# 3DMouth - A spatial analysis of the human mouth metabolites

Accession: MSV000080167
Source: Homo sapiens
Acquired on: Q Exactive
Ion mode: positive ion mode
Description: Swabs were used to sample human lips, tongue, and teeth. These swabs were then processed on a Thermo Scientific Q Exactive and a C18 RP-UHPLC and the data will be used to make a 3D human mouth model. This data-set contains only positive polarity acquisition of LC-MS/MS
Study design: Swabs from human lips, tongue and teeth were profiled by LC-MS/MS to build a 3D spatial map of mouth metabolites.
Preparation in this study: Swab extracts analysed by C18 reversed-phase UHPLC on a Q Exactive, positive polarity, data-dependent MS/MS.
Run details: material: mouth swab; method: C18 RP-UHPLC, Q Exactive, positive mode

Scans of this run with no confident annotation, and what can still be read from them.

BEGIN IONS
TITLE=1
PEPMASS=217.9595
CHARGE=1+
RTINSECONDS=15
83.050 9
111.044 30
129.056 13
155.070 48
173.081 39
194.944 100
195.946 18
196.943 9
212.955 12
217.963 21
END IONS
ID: Reads as inorganic or metal-containing ion. This scan alone may not settle the call. Estimated probability 0.77.

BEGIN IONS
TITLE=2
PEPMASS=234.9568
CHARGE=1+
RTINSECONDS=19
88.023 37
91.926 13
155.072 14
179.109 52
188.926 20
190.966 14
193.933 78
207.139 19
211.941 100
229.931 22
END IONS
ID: Precursor loses CO2 to 190.966. No formula scored well. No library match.

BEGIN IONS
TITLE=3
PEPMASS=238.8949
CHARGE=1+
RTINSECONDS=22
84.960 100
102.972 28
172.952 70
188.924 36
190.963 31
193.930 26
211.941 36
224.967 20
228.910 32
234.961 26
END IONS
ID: Reads as inorganic or metal-containing ion. Estimated probability 0.80.

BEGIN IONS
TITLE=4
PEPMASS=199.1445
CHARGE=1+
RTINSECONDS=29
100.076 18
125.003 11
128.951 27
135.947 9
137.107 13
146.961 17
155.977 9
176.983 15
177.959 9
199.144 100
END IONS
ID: Tentative composition C10H19N2O2+. This ion alone may not settle the call.

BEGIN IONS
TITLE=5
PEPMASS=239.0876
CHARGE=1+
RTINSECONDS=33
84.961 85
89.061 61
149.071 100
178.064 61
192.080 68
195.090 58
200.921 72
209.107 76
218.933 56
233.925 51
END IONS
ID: No formula scored well. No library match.

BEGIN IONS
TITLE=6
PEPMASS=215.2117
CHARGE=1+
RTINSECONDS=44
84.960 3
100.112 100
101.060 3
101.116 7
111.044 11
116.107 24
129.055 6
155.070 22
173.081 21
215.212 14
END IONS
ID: Likely formula C12H26N2O ([M+H]+, ion C12H27N2O+). Estimated probability 0.88.
Annotated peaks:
- 215.212 C12H27N2O+ (precursor)
- 116.107 C6H14NO+
- 100.112 C6H14N+

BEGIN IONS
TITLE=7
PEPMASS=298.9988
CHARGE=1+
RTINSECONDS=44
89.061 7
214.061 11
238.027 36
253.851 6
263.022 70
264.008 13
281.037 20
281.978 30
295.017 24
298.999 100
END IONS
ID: Precursor loses HCl to 263.022. Fragments with one fitting formula: 89.061 C4H9O2+. No formula scored well. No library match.

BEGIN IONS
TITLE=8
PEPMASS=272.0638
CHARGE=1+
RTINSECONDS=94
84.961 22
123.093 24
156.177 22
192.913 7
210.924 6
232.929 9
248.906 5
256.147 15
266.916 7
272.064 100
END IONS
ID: No formula scored well. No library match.

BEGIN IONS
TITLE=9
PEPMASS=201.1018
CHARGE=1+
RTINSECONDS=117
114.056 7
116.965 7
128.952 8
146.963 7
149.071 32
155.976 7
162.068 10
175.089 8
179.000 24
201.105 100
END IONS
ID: No formula scored well. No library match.

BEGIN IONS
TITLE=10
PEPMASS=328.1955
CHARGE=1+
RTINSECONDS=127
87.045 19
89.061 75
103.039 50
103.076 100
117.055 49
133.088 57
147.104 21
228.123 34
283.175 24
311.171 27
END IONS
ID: Tentative composition C13H30NO8+. Estimated probability 0.81.
Annotated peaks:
- 311.171 C13H27O8+
- 283.175 C12H27O7+
- 228.123 C11H18NO4+
- 147.104 C7H15O3+
- 117.055 C5H9O3+
- 103.076 C5H11O2+
- 103.039 C4H7O3+
- 89.061 C4H9O2+
- 87.045 C4H7O2+

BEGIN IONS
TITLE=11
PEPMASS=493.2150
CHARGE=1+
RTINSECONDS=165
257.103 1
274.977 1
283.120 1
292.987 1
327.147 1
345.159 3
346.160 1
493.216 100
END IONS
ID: Likely formula C22H34N2O9 ([M+Na]+, ion C22H34N2NaO9+). This ion alone may not settle the call. Estimated probability 0.90.
Annotated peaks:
- 493.216 C22H34N2NaO9+ (precursor)
- 283.120 C14H19O6+

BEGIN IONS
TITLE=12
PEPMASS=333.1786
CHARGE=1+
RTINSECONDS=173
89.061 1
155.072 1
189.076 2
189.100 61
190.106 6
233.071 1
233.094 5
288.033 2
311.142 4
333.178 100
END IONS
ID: Tentative composition C16H26N2NaO4+. Estimated probability 0.55.
Annotated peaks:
- 333.178 C16H26N2NaO4+ (precursor)
- 190.106 C8H16NO4+
- 189.100 C9H14N2NaO+

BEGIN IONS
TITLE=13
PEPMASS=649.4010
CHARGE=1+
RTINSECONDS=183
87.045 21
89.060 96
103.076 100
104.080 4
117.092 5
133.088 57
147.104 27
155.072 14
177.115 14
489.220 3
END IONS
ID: [M+H]+ of C29H60O15; a weak lead is COCCOCCOCCOCCOCCOCCOCCOCCOCCOCCOCCOCCOCCOCCO or something close to it. Estimated probability 0.52.
Annotated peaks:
- 147.104 C7H15O3+
- 117.092 C6H13O2+
- 103.076 C5H11O2+
- 89.060 C4H9O2+
- 87.045 C4H7O2+
Candidates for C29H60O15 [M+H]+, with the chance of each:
- COCCOCCOCCOCCOCCOCCOCCOCCOCCOCCOCCOCCOCCOCCO, p=0.40
- none of these, p=0.60

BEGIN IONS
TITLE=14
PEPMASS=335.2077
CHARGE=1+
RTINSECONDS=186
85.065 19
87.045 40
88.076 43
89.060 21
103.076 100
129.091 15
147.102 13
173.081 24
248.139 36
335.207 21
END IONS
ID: Likely formula C17H26N4O3 ([M+H]+, ion C17H27N4O3+). Likely class: Benzene and substituted derivatives. This scan alone may not settle the call. Estimated probability 0.85.
Annotated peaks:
- 335.207 C17H27N4O3+ (precursor)
- 248.139 C13H18N3O2+
- 147.102 C7H15O3+
- 129.091 C7H13O2+
- 103.076 C5H11O2+
- 88.076 C4H10NO+
- 87.045 C4H7O2+
- 85.065 C5H9O+

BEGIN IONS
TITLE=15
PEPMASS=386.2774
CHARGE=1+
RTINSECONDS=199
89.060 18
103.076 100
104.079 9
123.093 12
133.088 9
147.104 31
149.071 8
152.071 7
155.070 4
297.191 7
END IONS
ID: [M+NH4]+ of C17H36O8; a weak lead is 1,3-bis[2-[2-(2-methoxyethoxy)ethoxy]ethoxy]propane, COCCOCCOCCOCCCOCCOCCOCCOC or something close to it. Likely class: Organooxygen compounds. Estimated probability 0.51.
Annotated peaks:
- 297.191 C13H29O7+
- 152.071 C8H10NO2+
- 147.104 C7H15O3+
- 103.076 C5H11O2+
- 89.060 C4H9O2+

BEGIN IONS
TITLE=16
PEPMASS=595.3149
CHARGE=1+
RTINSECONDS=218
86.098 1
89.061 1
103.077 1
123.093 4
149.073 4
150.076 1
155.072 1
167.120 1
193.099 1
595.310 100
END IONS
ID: Fragments with one fitting formula: 167.120 C9H15N2O+, 123.093 C7H11N2+, 103.077 C5H11O2+, 89.061 C4H9O2+, 86.098 C5H12N+. Commonly read as 89.061 (polyethylene glycol unit), 86.098 (leucine or isoleucine immonium), though other structures fit. No formula scored well. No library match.

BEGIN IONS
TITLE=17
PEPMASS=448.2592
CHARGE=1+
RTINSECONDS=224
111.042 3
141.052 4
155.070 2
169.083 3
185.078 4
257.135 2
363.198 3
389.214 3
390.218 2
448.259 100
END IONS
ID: Tentative composition C20H40NaO9+. The selected precursor is its M+1 isotope peak. Estimated probability 0.63.

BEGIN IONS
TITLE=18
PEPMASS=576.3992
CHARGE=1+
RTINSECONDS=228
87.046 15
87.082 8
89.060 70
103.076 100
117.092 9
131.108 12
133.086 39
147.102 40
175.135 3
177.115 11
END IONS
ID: Likely formula C26H54O12 ([M+NH4]+, ion C26H58NO12+). Estimated probability 0.74.
Annotated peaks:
- 147.102 C7H15O3+
- 131.108 C7H15O2+
- 117.092 C6H13O2+
- 103.076 C5H11O2+
- 89.060 C4H9O2+
- 87.082 C5H11O+
- 87.046 C4H7O2+
Candidates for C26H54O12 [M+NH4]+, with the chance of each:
- COCCOCCOCCOCCOCCOCCOCCOCCOCCOCCOCCOC(C)C, p=0.28
- CCCOCCOCCOCCOCCOCCOCCOCCOCCOCCOCCOCCOC, p=0.10
- CCOCCOCCOCCOCCOCCOCCOCCOCCOCCOCCOCCOCC, p=0.03
- none of these, p=0.59

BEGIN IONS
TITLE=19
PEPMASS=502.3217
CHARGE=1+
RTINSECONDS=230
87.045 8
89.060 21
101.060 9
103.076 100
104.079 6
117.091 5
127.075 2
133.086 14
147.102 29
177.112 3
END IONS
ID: Likely formula C22H44O11 ([M+NH4]+, ion C22H48NO11+). Estimated probability 0.87.
Annotated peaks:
- 147.102 C7H15O3+
- 117.091 C6H13O2+
- 103.076 C5H11O2+
- 101.060 C5H9O2+
- 89.060 C4H9O2+
- 87.045 C4H7O2+
Candidates, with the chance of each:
- COCCOCCOCCOCCOCCOCCOCCOCCOCCOCC1CO1 as [M+NH4]+, p=0.07
- COCCOCCOCCOCCOCCOCCOCCOCCOCCOCCOCN as [M+H]+, p=0.07
- COCCOCCOCCOCCOCCOCCOCCOCCOCCOCCC=O as [M+NH4]+, p=0.07
- COCCOCCOCCOCCOCCOCCOCCOCCOCCOCC(C)=O as [M+NH4]+, p=0.04
- none of these, p=0.75

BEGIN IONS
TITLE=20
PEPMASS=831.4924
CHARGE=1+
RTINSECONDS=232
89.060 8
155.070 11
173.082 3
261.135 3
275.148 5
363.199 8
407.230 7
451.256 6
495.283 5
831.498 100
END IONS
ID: Fragments with one fitting formula: 89.060 C4H9O2+. Commonly read as 89.060 (polyethylene glycol unit), though other structures fit. No formula scored well. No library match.

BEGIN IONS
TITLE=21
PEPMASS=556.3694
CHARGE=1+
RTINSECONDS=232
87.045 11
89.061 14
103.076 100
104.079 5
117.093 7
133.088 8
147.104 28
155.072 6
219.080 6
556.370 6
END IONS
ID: Tentative composition C26H54NO11+. Estimated probability 0.51.
Annotated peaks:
- 556.370 C26H54NO11+ (precursor)
- 219.080 C16H11O+
- 147.104 C7H15O3+
- 117.093 C6H13O2+
- 103.076 C5H11O2+
- 89.061 C4H9O2+
- 87.045 C4H7O2+

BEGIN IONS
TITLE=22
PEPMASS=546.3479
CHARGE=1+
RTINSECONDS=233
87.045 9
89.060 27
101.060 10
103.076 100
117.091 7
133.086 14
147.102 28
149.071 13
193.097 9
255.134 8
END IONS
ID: Likely formula C24H48O12 ([M+NH4]+, ion C24H52NO12+). Estimated probability 0.89.
Annotated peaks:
- 147.102 C7H15O3+
- 117.091 C6H13O2+
- 103.076 C5H11O2+
- 101.060 C5H9O2+
- 89.060 C4H9O2+
- 87.045 C4H7O2+
Candidates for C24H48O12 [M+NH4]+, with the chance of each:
- COCCOCCOCCOCCOCCOCCOCCOCCOCCOCCOCC1CO1, p=0.24
- COCCOCCOCCOCCOCCOCCOCCOCCOCCOCCOCCC=O, p=0.09
- none of these, p=0.67

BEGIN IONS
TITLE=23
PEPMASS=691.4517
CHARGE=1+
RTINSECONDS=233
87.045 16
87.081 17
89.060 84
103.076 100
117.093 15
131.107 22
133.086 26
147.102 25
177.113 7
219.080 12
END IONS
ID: Tentative composition C32H67O15+. This ion alone may not settle the call. Estimated probability 0.64.
Annotated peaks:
- 219.080 C16H11O+
- 177.113 C8H17O4+
- 147.102 C7H15O3+
- 131.107 C7H15O2+
- 117.093 C6H13O2+
- 103.076 C5H11O2+
- 89.060 C4H9O2+
- 87.081 C5H11O+
- 87.045 C4H7O2+

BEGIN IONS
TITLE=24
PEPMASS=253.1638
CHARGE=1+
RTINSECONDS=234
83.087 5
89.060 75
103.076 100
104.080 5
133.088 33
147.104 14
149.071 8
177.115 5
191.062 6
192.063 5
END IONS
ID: [M+H]+ of C11H24O6; probably 2,5,8,11,14-Pentaoxahexadecan-16-ol, COCCOCCOCCOCCOCCO or a near isomer. Likely class: Organooxygen compounds. Estimated probability 0.83.
Annotated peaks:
- 147.104 C7H15O3+
- 103.076 C5H11O2+
- 89.060 C4H9O2+
- 83.087 C6H11+
Candidates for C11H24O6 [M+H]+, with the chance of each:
- 2,5,8,11,14-Pentaoxahexadecan-16-ol, COCCOCCOCCOCCOCCO, p=0.47
- none of these, p=0.53

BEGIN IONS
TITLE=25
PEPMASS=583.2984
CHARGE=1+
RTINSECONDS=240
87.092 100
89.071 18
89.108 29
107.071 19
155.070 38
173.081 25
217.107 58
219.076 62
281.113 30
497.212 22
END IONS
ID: Fragments with one fitting formula: 107.071 C4H11O3+, 89.108 C4H13N2+, 89.071 C3H9N2O+, 87.092 C4H11N2+. No formula scored well. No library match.

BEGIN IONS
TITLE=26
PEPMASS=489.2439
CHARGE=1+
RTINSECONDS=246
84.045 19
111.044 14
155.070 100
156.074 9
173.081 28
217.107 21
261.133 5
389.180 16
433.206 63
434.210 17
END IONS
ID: Fragments with one fitting formula: 84.045 C4H6NO+. Commonly read as 84.045 (glutamate or glutamine fragment), though other structures fit. Candidate ion formulas, none certain: C22H37N2O10+ (93% of fragment height); C26H37N2O5S+ (100% of fragment height). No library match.

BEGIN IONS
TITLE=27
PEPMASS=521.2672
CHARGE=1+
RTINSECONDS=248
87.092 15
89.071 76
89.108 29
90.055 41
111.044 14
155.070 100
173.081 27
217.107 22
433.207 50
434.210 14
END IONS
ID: Fragments with one fitting formula: 90.055 C3H8NO2+, 89.108 C4H13N2+, 89.071 C3H9N2O+, 87.092 C4H11N2+. Candidate ion formulas, none certain: C27H41N2O6S+ (92% of fragment height). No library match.

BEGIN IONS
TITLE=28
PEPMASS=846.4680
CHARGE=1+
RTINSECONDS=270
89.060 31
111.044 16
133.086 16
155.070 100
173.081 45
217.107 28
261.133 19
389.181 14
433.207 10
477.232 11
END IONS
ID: Tentative composition C38H72NO19+. Estimated probability 0.53.
Annotated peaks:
- 477.232 C22H37O11+
- 433.207 C20H33O10+
- 389.181 C18H29O9+
- 261.133 C12H21O6+
- 217.107 C10H17O5+
- 173.081 C8H13O4+
- 111.044 C6H7O2+
- 89.060 C4H9O2+

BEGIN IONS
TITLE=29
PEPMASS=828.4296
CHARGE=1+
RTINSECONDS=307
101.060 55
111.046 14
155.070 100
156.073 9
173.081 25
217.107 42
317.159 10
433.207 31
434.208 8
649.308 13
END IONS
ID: Fragments with one fitting formula: 111.046 C6H7O2+. No formula scored well. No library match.

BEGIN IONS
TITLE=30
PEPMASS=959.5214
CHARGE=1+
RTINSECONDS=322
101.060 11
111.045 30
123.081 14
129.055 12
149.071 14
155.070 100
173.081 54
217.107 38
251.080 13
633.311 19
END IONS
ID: No formula scored well. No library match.

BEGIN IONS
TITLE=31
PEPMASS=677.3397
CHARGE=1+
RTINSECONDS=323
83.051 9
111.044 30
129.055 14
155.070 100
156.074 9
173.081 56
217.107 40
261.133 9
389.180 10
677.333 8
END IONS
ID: Fragments with one fitting formula: 83.051 C5H7O+. No formula scored well. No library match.

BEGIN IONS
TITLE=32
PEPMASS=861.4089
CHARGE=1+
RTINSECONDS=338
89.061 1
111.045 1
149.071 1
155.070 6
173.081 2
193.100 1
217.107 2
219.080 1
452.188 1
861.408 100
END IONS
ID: Fragments with one fitting formula: 89.061 C4H9O2+. No formula scored well. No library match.

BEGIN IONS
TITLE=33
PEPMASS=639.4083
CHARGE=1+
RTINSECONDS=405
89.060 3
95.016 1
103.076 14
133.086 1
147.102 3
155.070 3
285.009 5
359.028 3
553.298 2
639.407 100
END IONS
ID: Tentative composition C33H60NaO10+. Estimated probability 0.55.
Annotated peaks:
- 639.407 C33H60NaO10+ (precursor)
- 553.298 C27H46NaO10+
- 147.102 C7H15O3+
- 103.076 C5H11O2+
- 89.060 C4H9O2+

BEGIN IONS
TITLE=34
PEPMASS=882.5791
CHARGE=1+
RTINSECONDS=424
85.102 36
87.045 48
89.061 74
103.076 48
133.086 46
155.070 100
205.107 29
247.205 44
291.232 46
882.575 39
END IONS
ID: Tentative composition C44H84NO16+. Estimated probability 0.89.
Annotated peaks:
- 882.575 C44H84NO16+ (precursor)
- 291.232 C19H31O2+
- 247.205 C17H27O+
- 205.107 C9H17O5+
- 103.076 C5H11O2+
- 89.061 C4H9O2+
- 87.045 C4H7O2+
- 85.102 C6H13+
